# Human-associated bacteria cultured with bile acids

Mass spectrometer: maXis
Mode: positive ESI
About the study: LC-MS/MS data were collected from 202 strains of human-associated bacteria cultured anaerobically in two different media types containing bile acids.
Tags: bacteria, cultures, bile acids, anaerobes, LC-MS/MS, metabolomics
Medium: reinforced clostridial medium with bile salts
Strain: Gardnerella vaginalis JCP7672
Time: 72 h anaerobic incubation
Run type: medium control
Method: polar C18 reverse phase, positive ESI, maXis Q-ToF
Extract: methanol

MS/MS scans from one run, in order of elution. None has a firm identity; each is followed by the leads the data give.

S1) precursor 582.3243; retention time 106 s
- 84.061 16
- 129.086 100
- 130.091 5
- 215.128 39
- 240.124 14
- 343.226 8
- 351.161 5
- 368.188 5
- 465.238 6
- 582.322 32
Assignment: The ion is C26H44N7O8+. A better scan would help confirm this.

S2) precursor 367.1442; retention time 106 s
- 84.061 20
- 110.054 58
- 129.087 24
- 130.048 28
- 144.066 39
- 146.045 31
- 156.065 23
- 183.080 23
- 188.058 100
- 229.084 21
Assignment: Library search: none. Formula: undetermined. Small ions: 144.066 C6H10NO3+.

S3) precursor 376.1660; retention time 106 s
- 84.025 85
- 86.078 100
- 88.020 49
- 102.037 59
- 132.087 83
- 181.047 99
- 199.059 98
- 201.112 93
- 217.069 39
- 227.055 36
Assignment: Best ion formula, uncertain: C19H23FN3O4+. A better scan would help confirm this.

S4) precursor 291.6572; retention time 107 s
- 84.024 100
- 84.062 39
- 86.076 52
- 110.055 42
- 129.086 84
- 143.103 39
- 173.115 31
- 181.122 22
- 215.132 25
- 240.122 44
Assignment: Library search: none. Formula: undetermined.

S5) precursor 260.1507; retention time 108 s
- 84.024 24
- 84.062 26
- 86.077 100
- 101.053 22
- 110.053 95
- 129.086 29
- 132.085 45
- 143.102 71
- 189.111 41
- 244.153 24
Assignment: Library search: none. Formula: undetermined.

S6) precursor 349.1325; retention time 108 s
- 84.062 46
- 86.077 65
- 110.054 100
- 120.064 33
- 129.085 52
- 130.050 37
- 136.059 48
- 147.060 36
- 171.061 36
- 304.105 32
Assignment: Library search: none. Formula: undetermined. Small ions: 130.050 C5H8NO3+.

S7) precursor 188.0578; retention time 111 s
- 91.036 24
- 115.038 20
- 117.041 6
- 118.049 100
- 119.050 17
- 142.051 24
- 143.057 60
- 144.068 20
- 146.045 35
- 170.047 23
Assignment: Best ion formula, uncertain: C8H6N5O+. May be an in-source fragment. Some main peaks are unassigned, so the spectrum may be mixed.

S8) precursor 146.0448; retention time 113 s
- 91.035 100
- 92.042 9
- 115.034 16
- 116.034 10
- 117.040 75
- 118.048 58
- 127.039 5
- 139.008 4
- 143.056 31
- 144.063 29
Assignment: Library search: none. Formula: undetermined. Small ions: 116.034 C4H6NO3+.

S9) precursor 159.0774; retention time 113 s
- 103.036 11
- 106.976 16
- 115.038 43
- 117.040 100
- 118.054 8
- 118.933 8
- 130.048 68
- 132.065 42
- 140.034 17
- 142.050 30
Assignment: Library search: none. Formula: undetermined. Neutral losses: NH3 to 142.050, HCN to 132.065. Small ions: 142.050 C6H8NO3+, 132.065 C5H10NO3+.

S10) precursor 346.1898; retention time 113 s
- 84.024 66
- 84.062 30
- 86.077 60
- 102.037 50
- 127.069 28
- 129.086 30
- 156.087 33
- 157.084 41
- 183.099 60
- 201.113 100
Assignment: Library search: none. Formula: undetermined.

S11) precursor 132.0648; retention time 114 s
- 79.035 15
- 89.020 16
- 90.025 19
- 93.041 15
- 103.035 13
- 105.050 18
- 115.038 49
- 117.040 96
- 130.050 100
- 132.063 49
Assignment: Best ion formula, uncertain: C5H10NO3+. May be an in-source fragment.

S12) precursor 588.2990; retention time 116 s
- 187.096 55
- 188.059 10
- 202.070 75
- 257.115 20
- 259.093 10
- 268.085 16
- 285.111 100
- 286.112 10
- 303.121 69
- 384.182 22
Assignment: Best ion formula, uncertain: C24H42N7O10+. A better scan would help confirm this.
Peak assignments: m/z 187.096 C9H15O4+ | m/z 188.059 C10H8N2O2+• | m/z 202.070 C8H12NO5+ | m/z 257.115 C12H13N6O+ | m/z 268.085 C15H12N2O3+•

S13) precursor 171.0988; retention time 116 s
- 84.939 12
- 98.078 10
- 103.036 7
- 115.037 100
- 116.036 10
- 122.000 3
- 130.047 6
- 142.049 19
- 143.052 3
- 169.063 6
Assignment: Best ion formula, uncertain: C7H16NaO3+.
Peak assignments: m/z 115.037 C3H8NaO3+ (loss of C4H8)
Structure candidates for C7H16O3 [M+Na]+, most likely first: 3-[(2-methylpropan-2-yl)oxy]propane-1,2-diol, CC(C)(C)OCC(O)CO 29% | 2-[(2-methylpropan-2-yl)oxy]propane-1,3-diol, CC(C)(C)OC(CO)CO 6% | something else 65%

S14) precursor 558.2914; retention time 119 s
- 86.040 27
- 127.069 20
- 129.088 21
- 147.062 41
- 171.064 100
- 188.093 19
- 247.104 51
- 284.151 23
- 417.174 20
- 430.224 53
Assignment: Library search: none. Formula: undetermined.

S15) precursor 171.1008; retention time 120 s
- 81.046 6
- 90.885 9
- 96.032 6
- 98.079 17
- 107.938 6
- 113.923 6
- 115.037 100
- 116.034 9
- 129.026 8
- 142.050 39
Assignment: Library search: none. Formula: undetermined. Neutral losses: C4H8 to 115.037.

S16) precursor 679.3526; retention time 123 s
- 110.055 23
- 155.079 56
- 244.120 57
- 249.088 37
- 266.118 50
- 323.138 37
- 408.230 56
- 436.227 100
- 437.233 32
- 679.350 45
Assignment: Best ion formula, uncertain: C29H47N10O9+. A better scan would help confirm this.
Peak assignments: m/z 244.120 C12H14N5O+ | m/z 266.118 C17H16NO2+ | m/z 679.350 C29H47N10O9+ precursor
Structure candidates for C29H46N10O9 [M+H]+, most likely first: CC(C)CC(NC(=O)CNC(=O)C(CCC(N)=O)NC(=O)C(N)Cc1cnc[nH]1)C(=O)N1CCCC1C(=O)NC(CCC(N)=O)C(=O)O 25% | CC(NC(=O)C(NC(=O)C(Cc1cnc[nH]1)NC(=O)C(N)CCC(N)=O)C(C)C)C(=O)N1CCCC1C(=O)NC(CCC(N)=O)C(=O)O (in silico) 4% | something else 71%

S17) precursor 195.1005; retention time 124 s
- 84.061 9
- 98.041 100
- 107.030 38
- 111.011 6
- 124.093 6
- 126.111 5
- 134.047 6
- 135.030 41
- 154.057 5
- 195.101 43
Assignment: Best ion formula, uncertain: C11H15O3+. A better scan would help confirm this. Some main peaks are unassigned, so the spectrum may be mixed.

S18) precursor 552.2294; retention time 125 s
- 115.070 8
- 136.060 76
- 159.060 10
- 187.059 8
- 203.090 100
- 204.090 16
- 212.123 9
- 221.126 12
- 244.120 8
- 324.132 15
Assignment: C24H34N5O10+; most likely C24H33N5O10 as [M+H]+. No structure assigned. Likely class: Polypeptides. A better scan would help confirm this.
Peak assignments: m/z 136.060 C4H10NO4+ | m/z 212.123 C6H18N3O5+
Structure candidates for C24H33N5O10 [M+H]+, most likely first: CC(NC(=O)C(N)CC(=O)O)C(=O)NC(Cc1ccc(O)cc1)C(=O)N1CCCC1C(=O)NC(CO)C(=O)O 44% | something else 56%

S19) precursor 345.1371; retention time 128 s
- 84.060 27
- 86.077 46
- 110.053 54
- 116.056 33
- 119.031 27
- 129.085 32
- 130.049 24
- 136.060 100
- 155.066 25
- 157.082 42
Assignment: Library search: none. Formula: undetermined. Small ions: 130.049 C5H8NO3+.

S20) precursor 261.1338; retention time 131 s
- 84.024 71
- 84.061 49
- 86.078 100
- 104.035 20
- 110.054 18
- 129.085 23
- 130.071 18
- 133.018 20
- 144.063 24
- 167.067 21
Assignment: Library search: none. Formula: undetermined.

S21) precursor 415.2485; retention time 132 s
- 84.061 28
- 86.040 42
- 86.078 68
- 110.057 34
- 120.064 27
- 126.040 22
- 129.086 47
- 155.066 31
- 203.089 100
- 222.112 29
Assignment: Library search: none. Formula: undetermined.

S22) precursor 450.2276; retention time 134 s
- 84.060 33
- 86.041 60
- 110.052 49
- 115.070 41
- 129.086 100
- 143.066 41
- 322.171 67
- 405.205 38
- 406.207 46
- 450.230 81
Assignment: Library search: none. Formula: undetermined. Neutral losses: CH3NO to 405.205.

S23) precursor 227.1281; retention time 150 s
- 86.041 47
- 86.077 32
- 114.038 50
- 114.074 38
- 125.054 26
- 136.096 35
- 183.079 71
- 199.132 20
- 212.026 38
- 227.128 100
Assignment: Best ion formula, uncertain: C12H19O4+. The call may need more than this one scan. Some main peaks are unassigned, so the spectrum may be mixed.

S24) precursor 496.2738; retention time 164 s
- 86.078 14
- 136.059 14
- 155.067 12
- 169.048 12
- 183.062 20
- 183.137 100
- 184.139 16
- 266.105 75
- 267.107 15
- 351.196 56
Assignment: Best ion formula, uncertain: C23H38N5O7+. A better scan would help confirm this.
Peak assignments: m/z 169.048 C6H7N3O3+• | m/z 351.196 C21H25N3O2+•

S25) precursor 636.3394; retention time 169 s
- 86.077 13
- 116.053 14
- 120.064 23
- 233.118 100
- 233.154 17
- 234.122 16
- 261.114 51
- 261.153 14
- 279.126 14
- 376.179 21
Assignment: C34H46N5O7+; most likely C34H45N5O7 as [M+H]+. No structure assigned. A better scan would help confirm this.
Peak assignments: m/z 233.118 C14H17O3+ | m/z 233.154 C15H21O2+ | m/z 261.114 C16H13N4+ | m/z 279.126 C18H17NO2+•

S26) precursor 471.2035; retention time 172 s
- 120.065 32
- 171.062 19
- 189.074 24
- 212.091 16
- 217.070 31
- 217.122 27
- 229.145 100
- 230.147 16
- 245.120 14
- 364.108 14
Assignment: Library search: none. Formula: undetermined. Small ions: 120.065 C4H10NO3+.

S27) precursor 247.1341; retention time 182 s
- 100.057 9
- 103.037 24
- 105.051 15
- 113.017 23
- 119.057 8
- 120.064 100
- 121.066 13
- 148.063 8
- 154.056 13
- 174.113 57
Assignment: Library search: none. Formula: undetermined.

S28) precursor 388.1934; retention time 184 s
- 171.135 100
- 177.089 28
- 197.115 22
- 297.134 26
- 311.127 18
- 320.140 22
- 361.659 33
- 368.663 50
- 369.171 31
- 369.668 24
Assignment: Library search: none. Formula: undetermined.

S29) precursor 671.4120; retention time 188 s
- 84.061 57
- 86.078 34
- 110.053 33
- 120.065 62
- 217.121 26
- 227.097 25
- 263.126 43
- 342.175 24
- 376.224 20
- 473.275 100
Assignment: Best ion formula, uncertain: C35H55N6O7+. A better scan would help confirm this.
Peak assignments: m/z 120.065 C4H10NO3+ | m/z 342.175 C14H24N5O5+ | m/z 376.224 C20H30N3O4+ | m/z 473.275 C25H37N4O5+ (loss of C10H18N2O2)
Structure candidates for C35H54N6O7 [M+H]+, most likely first: CC(C)CC(NC(=O)C(Cc1ccccc1)NC(=O)C1CCCN1C(=O)C1CCCN1C(=O)C(NC(=O)C(N)C(C)C)C(C)C)C(=O)O 15% | something else 85%

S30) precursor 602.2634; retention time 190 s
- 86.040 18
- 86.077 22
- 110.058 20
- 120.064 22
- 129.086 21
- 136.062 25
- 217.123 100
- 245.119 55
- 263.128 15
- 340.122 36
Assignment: C29H40N5O7S+; most likely C29H39N5O7S as [M+H]+. No structure assigned. A better scan would help confirm this.
Peak assignments: m/z 110.058 C4H6N4+• | m/z 136.062 C5H6N5+ | m/z 217.123 C14H17O2+
Structure candidates for C29H39N5O7S [M+H]+, most likely first: CSCCC(NC(=O)C1CCC(=O)N1)C(=O)N1CCCC1C(=O)NC(Cc1ccccc1)C(=O)N1CCCC1C(=O)O (in silico) 20% | something else 80%

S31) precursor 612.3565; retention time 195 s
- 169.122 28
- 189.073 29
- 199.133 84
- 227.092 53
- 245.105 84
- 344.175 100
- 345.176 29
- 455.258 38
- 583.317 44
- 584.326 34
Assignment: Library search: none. Formula: undetermined. Neutral losses: C2H4 to 584.326.

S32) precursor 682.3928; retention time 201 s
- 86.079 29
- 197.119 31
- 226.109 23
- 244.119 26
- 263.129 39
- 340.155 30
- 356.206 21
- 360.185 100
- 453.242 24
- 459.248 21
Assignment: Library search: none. Formula: undetermined.

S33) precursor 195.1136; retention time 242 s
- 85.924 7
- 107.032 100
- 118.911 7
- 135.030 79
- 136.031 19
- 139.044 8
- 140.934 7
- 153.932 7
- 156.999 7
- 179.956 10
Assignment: Best ion formula, uncertain: C10H15N2O2+. A better scan would help confirm this. Some main peaks are unassigned, so the spectrum may be mixed.

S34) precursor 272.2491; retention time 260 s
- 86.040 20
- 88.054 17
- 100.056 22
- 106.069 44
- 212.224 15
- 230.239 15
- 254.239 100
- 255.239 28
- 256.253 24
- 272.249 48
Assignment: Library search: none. Formula: undetermined. Neutral losses: H2O to 254.239, C2H2O to 230.239.
